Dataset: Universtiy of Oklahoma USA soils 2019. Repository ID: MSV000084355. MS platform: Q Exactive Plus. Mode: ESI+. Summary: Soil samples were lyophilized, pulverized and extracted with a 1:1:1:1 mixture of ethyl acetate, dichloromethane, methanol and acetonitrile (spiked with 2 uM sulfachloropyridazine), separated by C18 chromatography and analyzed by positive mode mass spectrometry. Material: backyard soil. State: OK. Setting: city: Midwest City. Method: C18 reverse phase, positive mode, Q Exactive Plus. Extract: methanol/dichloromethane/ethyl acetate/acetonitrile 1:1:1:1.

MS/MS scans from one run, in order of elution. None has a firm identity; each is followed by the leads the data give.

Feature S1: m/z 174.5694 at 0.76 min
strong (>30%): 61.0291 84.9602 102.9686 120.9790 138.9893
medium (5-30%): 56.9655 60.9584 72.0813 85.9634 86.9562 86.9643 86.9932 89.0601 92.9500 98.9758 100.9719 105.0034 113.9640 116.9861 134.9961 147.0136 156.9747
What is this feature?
Reads as inorganic or metal-containing ion.

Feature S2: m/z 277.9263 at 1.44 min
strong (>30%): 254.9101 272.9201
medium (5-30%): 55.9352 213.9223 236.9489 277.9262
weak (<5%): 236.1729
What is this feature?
Reads as inorganic or metal-containing ion.

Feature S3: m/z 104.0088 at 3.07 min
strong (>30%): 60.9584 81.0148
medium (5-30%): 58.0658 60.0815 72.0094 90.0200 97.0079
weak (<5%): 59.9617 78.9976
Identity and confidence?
Unknown.

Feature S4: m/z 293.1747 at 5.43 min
strong (>30%): 209.1169 [C12H17O3+ (loss of C5H8O)] 237.1119 [C13H17O4+ (loss of C4H8)] 293.1732 [C17H25O4+ precursor]
medium (5-30%): 57.0706 [C4H9+] 90.9769 111.0442 [C6H7O2+ (loss of C11H18O2)] 149.0957 [C10H13O+ (loss of C7H12O3)] 153.0545 [C8H9O3+ (loss of C9H16O)] 181.0493 [C9H9O4+ (loss of C8H16)] 191.1068 [C12H15O2+ (loss of C5H10O2)] 219.1014 [C13H15O3+ (loss of C4H10O)] 257.0715
weak (<5%): 56.9653 84.9604 111.8745
Annotation?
C17H25O4+; most likely C17H24O4 as [M+H]+. No structure assigned. A better scan would help confirm this.

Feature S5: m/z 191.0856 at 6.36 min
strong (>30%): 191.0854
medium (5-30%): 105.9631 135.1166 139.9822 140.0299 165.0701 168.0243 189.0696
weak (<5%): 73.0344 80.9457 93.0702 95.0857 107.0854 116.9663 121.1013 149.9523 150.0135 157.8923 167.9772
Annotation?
Fragments with one fitting formula: 95.0857 C7H11+.

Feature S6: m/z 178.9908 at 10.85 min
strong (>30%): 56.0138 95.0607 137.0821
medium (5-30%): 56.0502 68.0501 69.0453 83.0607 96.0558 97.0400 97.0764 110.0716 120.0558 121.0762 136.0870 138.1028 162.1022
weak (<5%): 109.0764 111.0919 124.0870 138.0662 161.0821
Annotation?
No confident match or formula.

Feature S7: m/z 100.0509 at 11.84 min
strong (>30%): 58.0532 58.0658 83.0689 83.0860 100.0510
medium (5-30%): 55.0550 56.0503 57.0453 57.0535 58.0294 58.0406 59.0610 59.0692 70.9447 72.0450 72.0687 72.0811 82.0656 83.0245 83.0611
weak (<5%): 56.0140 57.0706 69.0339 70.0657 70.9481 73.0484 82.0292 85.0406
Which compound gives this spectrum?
Neutral losses: NH3 to 83.0245, C2H2O to 58.0406, HNCO to 57.0453. Fragments with one fitting formula: 85.0406 C3H5N2O+, 83.0245 C3H3N2O+, 72.0450 C3H6NO+, 69.0339 C4H5O+, 58.0294 C2H4NO+, 57.0453 C2H5N2+, 56.0503 C3H6N+, 56.0140 C2H2NO+, 55.0550 C4H7+.
